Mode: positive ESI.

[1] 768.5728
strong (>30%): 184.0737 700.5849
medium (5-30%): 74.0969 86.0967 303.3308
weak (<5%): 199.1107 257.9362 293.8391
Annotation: No formula scored well. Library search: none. Observed at 833 s.

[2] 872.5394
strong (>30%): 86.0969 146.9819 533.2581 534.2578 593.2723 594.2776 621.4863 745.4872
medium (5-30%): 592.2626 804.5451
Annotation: No formula scored well. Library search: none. Observed at 816 s.

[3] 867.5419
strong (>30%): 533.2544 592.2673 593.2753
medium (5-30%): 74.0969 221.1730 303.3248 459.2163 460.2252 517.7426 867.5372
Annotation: Best ion formula, uncertain: C55H71N4O5+. Observed at 768 s.

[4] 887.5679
strong (>30%): 887.5678 [C55H75N4O6+ precursor]
medium (5-30%): 459.2176 [C29H31O5+] 460.2250 [C27H30N3O4+] 461.2319 [C27H31N3O4+•] 473.2336 [C30H33O5+] 515.2448 533.2552 [C33H33N4O3+] 575.2629 593.2766 [C35H37N4O5+] 827.5453
Annotation: Best ion formula, uncertain: C55H75N4O6+. Class: Tetrapyrroles and derivatives. (p = 0.58). Observed at 698 s.

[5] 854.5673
strong (>30%): 86.0969 [C5H12N+] 146.9817 [C2H5NaO4P+] 184.0733 671.4980
medium (5-30%): 67.0549 [C5H7+] 71.0734 79.0546 [C6H7+] 81.0703 [C6H9+] 95.0859 [C7H11+] 124.9997
Annotation: Best ion formula, uncertain: C48H82NNaO8P+. Class: Glycerophospholipids. This ion alone may not settle the call. (p = 0.90). Observed at 838 s.

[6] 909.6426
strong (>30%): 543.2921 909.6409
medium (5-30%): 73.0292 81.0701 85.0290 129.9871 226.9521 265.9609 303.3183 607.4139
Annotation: No formula scored well. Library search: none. Observed at 826 s.

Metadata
Instrument: Q Exactive HF
Sample: run type: blank
Study: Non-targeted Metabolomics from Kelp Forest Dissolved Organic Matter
